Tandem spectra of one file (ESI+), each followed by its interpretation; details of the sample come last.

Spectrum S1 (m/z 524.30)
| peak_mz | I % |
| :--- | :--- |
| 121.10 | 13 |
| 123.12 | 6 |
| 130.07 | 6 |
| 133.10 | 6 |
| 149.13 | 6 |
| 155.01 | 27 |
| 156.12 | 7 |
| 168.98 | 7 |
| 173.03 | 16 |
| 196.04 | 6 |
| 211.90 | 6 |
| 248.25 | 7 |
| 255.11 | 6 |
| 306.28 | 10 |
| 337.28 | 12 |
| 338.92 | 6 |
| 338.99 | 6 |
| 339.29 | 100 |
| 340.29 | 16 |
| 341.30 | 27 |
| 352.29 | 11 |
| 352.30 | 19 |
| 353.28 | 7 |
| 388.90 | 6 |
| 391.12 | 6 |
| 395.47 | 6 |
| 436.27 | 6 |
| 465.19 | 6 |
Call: Tentative composition C24H47NO9P+. Retention time: 53.0 min.

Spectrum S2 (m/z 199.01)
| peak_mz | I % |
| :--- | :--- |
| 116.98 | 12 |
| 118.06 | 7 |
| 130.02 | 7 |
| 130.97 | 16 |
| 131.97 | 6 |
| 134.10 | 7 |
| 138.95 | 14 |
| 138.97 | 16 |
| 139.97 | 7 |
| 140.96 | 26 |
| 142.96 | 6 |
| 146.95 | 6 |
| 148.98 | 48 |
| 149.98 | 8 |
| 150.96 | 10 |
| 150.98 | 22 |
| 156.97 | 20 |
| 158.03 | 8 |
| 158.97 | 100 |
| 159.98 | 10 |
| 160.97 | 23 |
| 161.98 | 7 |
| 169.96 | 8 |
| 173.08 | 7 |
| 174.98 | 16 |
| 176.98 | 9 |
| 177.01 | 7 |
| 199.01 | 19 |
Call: Reads as inorganic or metal-containing ion. Retention time: 53.1 min.

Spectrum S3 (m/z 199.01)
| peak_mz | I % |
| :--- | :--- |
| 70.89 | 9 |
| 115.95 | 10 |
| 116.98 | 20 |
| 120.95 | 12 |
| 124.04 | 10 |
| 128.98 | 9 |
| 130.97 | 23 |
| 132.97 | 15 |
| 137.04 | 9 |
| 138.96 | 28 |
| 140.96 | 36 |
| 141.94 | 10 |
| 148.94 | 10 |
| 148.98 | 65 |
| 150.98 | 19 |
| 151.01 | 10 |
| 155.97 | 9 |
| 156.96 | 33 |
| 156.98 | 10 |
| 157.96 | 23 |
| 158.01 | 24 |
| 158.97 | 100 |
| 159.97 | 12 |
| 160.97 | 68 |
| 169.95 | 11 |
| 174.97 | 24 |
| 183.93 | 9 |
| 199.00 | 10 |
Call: Reads as inorganic or metal-containing ion. Retention time: 53.2 min.

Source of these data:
Organism or sample type: Homo sapiens
MS platform: maXis
Preparation in this study: Sputum collected in liquid nitrogen dewar; extracted with ethyl acetate and methanol; 1 hour HPLC run on maXis QTOF.
This injection: material: sputum; clinical group: cystic fibrosis; method: maXis, HPLC 1 hour
Title: HPLC CF Sputa Ex v St May 2014 maxis
Accession: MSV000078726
